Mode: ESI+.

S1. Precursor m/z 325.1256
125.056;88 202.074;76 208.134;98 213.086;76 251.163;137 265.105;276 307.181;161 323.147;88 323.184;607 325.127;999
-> Losses from the precursor: C2H4O2 to 265.105. Eluted at 183 s.

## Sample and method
MS platform: maXis
Run details: run type: blank
Dataset: DrugMetabolism
Keywords: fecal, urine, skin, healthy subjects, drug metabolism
